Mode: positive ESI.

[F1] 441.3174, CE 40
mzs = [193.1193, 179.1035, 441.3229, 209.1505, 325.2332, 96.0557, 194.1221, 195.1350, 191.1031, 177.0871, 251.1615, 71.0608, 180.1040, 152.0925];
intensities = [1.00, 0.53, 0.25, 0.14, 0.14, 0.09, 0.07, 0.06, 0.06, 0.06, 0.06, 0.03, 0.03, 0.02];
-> Small ions: 96.0557 C4H6N3+. Ranked ion formulas (unconfirmed): C21H41N6O4+ (score 0.10, explains 78%). Eluted at 418 s.

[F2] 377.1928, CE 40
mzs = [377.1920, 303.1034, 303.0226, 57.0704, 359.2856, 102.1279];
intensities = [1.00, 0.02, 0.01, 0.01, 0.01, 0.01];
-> The ion is C16H34KO7+. This ion alone may not settle the call. Eluted at 421 s.

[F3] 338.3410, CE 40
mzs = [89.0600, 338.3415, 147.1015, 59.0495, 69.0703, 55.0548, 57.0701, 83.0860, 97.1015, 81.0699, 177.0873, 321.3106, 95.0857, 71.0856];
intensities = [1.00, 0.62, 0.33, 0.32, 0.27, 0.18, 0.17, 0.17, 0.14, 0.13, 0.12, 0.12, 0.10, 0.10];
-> The ion is C22H44NO+. Eluted at 419 s.

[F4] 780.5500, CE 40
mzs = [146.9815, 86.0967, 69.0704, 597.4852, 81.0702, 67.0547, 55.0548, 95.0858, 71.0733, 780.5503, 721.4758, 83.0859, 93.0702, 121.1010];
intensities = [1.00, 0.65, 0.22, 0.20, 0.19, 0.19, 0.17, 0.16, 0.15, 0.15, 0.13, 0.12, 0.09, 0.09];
annotation = ["C2H5NaO4P+", "C5H12N+", "C5H9+", "", "C6H9+", "C5H7+", "C4H7+", "C7H11+", "", "C42H80NNaO8P+ precursor", "", "C6H11+", "C7H9+", "C9H13+"]
-> C42H80NNaO8P+; most likely C42H80NO8P as [M+Na]+. No structure assigned. Class: Glycerophospholipids. Eluted at 419 s.

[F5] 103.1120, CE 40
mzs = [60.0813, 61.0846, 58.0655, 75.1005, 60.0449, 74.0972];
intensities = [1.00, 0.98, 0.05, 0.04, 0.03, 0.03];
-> Small ions: 60.0813 C3H10N+, 58.0655 C3H8N+. The spectrum may be mixed. Eluted at 421 s.

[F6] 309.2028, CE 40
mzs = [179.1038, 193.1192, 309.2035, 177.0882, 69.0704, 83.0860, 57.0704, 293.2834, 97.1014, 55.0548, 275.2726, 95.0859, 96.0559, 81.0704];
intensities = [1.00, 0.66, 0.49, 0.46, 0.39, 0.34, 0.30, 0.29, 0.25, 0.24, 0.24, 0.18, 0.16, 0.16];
annotation = ["C9H16NaO2+", "C10H18NaO2+", "C16H30NaO4+ precursor", "C9H14NaO2+", "C5H9+", "C6H11+", "C4H9+", "", "C7H13+", "C4H7+", "", "C7H11+", "", "C6H9+"]
-> Best ion formula, uncertain: C16H30NaO4+. The call may need more than this one scan. Eluted at 420 s.

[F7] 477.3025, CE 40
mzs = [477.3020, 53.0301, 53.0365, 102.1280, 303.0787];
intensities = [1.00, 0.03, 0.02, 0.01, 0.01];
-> The ion is C22H46NaO9+. This ion alone may not settle the call. Eluted at 420 s.

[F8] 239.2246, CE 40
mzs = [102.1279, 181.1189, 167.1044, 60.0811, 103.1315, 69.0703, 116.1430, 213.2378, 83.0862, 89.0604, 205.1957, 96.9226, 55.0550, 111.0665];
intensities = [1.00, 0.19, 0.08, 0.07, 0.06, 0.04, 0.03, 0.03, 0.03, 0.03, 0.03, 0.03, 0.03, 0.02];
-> Small ions: 102.1279 C6H16N+, 60.0811 C3H10N+. Eluted at 419 s.

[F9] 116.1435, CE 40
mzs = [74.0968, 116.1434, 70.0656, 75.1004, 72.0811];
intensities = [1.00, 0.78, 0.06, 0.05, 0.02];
annotation = ["C4H12N+ (C3H6 lost)", "C7H18N+ precursor", "", "", ""]
-> C7H18N+; most likely C7H17N as [M+H]+. No structure assigned. Class: Organonitrogen compounds. Eluted at 419 s.
Possible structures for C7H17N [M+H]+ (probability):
Butylisopropylamine, CCCCNC(C)C (0.17)
methanidyl(dipropyl)azanium, [CH2-][NH+](CCC)CCC (0.03)
other (0.80)

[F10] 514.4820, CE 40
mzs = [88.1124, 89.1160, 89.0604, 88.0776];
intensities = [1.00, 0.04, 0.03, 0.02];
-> Best ion formula, uncertain: C31H64NO4+. A better scan would help confirm this. Eluted at 418 s.

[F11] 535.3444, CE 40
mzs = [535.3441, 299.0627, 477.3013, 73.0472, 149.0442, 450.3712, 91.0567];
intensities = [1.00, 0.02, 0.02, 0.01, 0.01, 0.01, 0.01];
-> Reads as siloxane background ion. Eluted at 421 s.

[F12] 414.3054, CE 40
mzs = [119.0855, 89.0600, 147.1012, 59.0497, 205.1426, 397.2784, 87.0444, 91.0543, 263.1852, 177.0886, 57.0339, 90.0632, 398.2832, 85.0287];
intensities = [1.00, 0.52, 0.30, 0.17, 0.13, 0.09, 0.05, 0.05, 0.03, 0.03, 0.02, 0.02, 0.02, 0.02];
annotation = ["C9H11+", "C4H9O2+", "C7H15O3+", "C3H7O+", "", "", "C4H7O2+", "C7H7+", "", "", "", "", "", ""]
-> C19H44NO8+; most likely C19H40O8 as [M+NH4]+. No structure assigned. Eluted at 421 s.

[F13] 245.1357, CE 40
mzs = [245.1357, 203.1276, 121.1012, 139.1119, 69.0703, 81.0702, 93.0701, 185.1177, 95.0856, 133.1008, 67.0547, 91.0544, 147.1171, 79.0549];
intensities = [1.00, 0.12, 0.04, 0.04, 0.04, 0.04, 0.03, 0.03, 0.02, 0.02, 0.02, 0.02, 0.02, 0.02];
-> Small ions: 147.1171 C11H15+, 133.1008 C10H13+, 121.1012 C9H13+, 95.0856 C7H11+, 93.0701 C7H9+, 91.0544 C7H7+, 81.0702 C6H9+, 69.0703 C5H9+, 67.0547 C5H7+. Often a marker: 91.0544 (benzyl or tropylium); isomers are possible. Ranked ion formulas (unconfirmed): C10H22NaO5+ (score 0.26, explains 81%). Eluted at 421 s.

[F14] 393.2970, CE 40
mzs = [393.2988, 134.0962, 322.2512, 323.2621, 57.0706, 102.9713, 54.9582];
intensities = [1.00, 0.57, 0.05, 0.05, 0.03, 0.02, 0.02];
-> The ion is C22H42NaO4+. A better scan would help confirm this. Eluted at 421 s.

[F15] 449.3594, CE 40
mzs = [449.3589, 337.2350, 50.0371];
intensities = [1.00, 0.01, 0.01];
annotation = ["C26H50NaO4+ precursor", "C18H34NaO4+", ""]
-> C26H50NaO4+; most likely C26H50O4 as [M+Na]+. No structure assigned. Class: Fatty Acyls. Eluted at 418 s.
Possible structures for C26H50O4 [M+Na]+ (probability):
bis (2ethylhexyl) sebacate, CCCCC(CC)COC(=O)CCCCCCCCC(=O)OCC(CC)CCCC (0.16)
Dioctyl sebacate, CCCCCCCCOC(=O)CCCCCCCCC(=O)OCCCCCCCC (0.12)
bis(6-methylheptyl) decanedioate, CC(C)CCCCCOC(=O)CCCCCCCCC(=O)OCCCCCC(C)C (0.07)
other (0.65)

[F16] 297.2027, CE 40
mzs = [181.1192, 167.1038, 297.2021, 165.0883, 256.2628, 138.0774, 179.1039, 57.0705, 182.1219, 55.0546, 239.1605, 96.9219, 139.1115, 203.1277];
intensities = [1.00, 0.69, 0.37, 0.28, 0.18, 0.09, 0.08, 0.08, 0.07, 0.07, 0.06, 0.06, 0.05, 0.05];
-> Small ions: 138.0774 C5H8N5+, 57.0705 C4H9+, 55.0546 C4H7+. Ranked ion formulas (unconfirmed): C13H25N6O2+ (score 0.18, explains 70%). Eluted at 420 s.

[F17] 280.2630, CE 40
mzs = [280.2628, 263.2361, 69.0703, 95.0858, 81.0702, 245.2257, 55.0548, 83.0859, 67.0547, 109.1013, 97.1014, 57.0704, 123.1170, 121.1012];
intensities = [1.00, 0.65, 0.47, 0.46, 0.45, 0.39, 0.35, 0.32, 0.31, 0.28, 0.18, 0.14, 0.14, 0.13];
annotation = ["C18H34NO+ precursor", "", "C5H9+", "C7H11+", "C6H9+", "C18H29+ (H2O + NH3 lost)", "C4H7+", "C6H11+", "C5H7+", "C8H13+", "C7H13+", "C4H9+", "C9H15+", "C9H13+"]
-> The ion is C18H34NO+. Class: Fatty Acyls. Eluted at 418 s.

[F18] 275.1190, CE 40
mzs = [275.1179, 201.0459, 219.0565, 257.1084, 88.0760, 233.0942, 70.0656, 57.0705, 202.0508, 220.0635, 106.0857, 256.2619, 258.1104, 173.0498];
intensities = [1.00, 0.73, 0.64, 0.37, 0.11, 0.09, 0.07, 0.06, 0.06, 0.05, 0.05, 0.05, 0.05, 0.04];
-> Mass differences fit H2O to 257.1084, C4H8 to 219.0565. Small ions: 88.0760 C4H10NO+, 70.0656 C4H8N+, 57.0705 C4H9+. Eluted at 421 s.

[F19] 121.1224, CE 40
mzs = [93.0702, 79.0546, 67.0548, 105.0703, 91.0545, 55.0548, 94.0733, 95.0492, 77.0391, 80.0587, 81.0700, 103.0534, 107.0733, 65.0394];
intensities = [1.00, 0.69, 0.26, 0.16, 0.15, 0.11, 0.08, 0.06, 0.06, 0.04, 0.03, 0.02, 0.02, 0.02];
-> Not annotated. Eluted at 421 s.

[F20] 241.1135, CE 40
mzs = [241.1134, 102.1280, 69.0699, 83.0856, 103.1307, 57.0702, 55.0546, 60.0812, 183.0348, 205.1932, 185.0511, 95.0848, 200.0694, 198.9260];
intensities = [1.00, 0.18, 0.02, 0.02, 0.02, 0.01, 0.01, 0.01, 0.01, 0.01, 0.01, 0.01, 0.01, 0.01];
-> Small ions: 60.0812 C3H10N+. Eluted at 420 s.

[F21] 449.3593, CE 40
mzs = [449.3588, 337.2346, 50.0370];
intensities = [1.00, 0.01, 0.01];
annotation = ["C26H50NaO4+ precursor", "C18H34NaO4+", ""]
-> C26H50NaO4+; most likely C26H50O4 as [M+Na]+. No structure assigned. Eluted at 422 s.
Possible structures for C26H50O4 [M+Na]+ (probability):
bis (2ethylhexyl) sebacate, CCCCC(CC)COC(=O)CCCCCCCCC(=O)OCC(CC)CCCC (0.16)
Dioctyl sebacate, CCCCCCCCOC(=O)CCCCCCCCC(=O)OCCCCCCCC (0.12)
bis(6-methylheptyl) decanedioate, CC(C)CCCCCOC(=O)CCCCCCCCC(=O)OCCCCCC(C)C (0.07)
other (0.65)

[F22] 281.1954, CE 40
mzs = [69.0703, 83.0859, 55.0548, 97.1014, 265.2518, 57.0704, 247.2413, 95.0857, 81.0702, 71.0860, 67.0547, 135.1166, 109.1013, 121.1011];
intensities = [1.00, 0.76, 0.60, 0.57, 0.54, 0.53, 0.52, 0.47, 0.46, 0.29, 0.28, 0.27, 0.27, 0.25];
annotation = ["C5H9+", "C6H11+", "C4H7+", "C7H13+", "", "C4H9+", "", "C7H11+", "C6H9+", "C5H11+", "C5H7+", "C10H15+", "C8H13+", "C9H13+"]
-> Best ion formula, uncertain: C13H29O6+. The spectrum may be mixed. Eluted at 421 s.

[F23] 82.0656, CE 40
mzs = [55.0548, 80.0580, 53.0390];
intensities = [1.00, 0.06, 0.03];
annotation = ["C4H7+ (HCN lost)", "", ""]
-> Best ion formula, uncertain: C5H8N+. Eluted at 420 s.

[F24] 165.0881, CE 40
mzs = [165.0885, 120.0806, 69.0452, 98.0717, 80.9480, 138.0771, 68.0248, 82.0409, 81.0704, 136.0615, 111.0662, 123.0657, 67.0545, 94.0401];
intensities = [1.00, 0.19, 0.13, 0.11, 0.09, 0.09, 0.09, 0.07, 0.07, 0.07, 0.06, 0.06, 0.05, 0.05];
annotation = ["C6H9N6+ precursor", "", "C3H5N2+ (C3H4N4 lost)", "C4H8N3+ (C2HN3 lost)", "", "C5H8N5+ (HCN lost)", "", "C3H4N3+ (C3H5N3 lost)", "", "C5H6N5+ (CH3N lost)", "C4H7N4+ (C2H2N2 lost)", "C5H7N4+ (CH2N2 lost)", "", "C4H4N3+ (C2H5N3 lost)"]
-> Best ion formula, uncertain: C6H9N6+. The call may need more than this one scan. Eluted at 421 s.

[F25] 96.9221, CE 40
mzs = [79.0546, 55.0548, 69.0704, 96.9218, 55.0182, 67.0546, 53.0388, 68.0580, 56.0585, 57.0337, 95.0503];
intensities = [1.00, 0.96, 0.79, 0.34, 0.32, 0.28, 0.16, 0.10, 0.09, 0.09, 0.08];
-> Unassigned. Eluted at 418 s.

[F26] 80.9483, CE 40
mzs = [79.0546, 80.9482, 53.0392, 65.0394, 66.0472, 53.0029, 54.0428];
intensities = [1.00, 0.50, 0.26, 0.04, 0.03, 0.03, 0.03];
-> Unknown. Eluted at 420 s.

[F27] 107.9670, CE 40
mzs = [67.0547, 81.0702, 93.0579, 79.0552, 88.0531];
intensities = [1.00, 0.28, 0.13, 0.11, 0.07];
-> No annotation. Eluted at 420 s.

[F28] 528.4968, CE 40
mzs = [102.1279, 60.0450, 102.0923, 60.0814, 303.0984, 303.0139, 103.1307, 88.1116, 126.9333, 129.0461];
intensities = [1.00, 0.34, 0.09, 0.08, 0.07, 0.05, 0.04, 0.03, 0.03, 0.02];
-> Small ions: 102.1279 C6H16N+, 60.0814 C3H10N+, 60.0450 C2H6NO+. Ranked ion formulas (unconfirmed): C32H66NO4+ (score 0.67, explains 61%). Eluted at 420 s.

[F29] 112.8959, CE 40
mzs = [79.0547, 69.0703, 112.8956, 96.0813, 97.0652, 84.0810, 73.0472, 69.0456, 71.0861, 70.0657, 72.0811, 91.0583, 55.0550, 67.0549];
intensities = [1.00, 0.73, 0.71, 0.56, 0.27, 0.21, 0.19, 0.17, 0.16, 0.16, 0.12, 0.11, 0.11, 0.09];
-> Not annotated. Eluted at 421 s.

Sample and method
Sample origin: Homo sapiens
Acquired on: Thermo Q Exactive HF-X Orbitrap
Study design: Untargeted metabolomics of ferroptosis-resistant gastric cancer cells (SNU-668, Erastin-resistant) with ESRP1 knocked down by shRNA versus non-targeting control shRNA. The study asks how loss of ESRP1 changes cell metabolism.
Sample metadata: genotype: ESRP1 knockdown (shRNA); strain: SNU-668 Erastin-resistant; material: gastric cancer cells; method: positive ion mode; treatment: Knockout
Study: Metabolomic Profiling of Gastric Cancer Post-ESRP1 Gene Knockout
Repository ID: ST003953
